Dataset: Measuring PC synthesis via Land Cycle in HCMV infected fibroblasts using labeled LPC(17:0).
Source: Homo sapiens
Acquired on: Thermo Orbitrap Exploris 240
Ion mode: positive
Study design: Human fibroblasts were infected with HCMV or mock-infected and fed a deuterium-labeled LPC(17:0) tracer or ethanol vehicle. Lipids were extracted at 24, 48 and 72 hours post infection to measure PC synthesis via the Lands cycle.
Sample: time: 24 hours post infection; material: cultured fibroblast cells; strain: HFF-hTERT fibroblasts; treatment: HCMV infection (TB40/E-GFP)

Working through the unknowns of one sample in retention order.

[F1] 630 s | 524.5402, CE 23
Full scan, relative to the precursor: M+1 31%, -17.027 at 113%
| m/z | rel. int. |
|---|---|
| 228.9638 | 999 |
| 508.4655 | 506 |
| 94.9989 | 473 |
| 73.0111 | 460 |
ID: Best ion formula, uncertain: C34H70NO2+. This ion alone may not settle the call. Much of the strong signal is not assigned to this ion.

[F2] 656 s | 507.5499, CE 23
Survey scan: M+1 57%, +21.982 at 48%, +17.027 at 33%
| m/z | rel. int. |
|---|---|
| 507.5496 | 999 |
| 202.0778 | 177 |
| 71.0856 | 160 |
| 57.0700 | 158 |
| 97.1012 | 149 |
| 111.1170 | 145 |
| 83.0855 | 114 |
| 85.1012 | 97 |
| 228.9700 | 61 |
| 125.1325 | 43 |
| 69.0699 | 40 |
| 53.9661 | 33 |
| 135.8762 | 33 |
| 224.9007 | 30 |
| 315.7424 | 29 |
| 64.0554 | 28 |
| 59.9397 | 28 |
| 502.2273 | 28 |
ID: Best ion formula, uncertain: C35H71O+. Confidence 0.64.
Chance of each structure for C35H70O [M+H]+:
0.05 6-pentatriacontanone, CCCCCCCCCCCCCCCCCCCCCCCCCCCCCC(=O)CCCCC
0.04 18-pentatriacontanone, CCCCCCCCCCCCCCCCCC(=O)CCCCCCCCCCCCCCCCC
0.04 pentatriacontan-16-one, CCCCCCCCCCCCCCCCCCCC(=O)CCCCCCCCCCCCCCC
0.04 pentatriacontan-8-one, CCCCCCCCCCCCCCCCCCCCCCCCCCCC(=O)CCCCCCC
0.83 something else
Annotated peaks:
57.0700: C4H9+
69.0699: C5H9+
71.0856: C5H11+
83.0855: C6H11+
85.1012: C6H13+
97.1012: C7H13+
111.1170: C8H15+
125.1325: C9H17+
507.5496: C35H71O+ (precursor)

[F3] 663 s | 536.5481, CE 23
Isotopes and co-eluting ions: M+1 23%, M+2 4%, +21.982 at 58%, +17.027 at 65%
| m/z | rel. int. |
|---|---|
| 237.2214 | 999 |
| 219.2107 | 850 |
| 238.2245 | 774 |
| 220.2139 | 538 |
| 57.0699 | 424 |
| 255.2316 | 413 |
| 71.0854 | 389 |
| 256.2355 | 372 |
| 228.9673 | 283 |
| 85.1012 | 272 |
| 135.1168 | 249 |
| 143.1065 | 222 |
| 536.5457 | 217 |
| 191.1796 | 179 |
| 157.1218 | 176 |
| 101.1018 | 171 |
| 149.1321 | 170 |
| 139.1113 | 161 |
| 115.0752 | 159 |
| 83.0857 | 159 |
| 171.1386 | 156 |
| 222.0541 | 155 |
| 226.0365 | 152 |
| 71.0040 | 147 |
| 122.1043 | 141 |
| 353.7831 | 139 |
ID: Best ion formula, uncertain: C36H71O2+. What was isolated is the M+1 isotope of that ion. Confidence 0.72.
